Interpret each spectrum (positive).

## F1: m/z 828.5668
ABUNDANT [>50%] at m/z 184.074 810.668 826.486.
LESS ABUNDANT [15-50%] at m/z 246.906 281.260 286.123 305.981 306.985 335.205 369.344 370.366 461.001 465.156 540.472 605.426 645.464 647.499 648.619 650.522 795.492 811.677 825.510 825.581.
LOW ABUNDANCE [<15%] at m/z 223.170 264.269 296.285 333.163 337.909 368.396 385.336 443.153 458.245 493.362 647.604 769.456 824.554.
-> Tentative composition C46H80NNaO8P+. Another ion of the same compound would help confirm this. (p = 0.61). RT 523 s.
Peak formulas, by exact mass: 370.366 C23H48NO2+

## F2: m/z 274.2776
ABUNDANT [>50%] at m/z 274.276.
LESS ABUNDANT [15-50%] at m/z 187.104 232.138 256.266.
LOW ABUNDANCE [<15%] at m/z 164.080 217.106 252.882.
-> Tentative composition C16H36NO2+. RT 527 s.

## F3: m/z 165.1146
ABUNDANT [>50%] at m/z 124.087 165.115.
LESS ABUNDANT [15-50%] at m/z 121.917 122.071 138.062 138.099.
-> The ion is C8H13N4+. RT 550 s.

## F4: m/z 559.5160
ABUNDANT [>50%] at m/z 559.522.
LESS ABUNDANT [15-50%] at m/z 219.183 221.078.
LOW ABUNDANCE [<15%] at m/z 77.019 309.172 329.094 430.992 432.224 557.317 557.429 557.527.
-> Tentative composition C34H68N2NaO2+. Another ion of the same compound would help confirm this. RT 582 s.

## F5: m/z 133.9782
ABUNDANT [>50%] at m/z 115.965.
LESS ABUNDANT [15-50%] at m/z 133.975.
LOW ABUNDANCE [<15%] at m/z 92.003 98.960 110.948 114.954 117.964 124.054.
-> Likely inorganic or metal-containing ion. This scan alone may not settle the call. (p = 0.73). RT 599 s.

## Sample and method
Organism: Homo sapiens
Mass spectrometer: maXis
Preparation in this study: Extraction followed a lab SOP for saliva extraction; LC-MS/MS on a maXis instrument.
Study design: Cultures of human cells and their media were analysed by LC-MS on a maXis instrument.
Material: cell culture
Method: maXis
Dataset: Human cell cultures
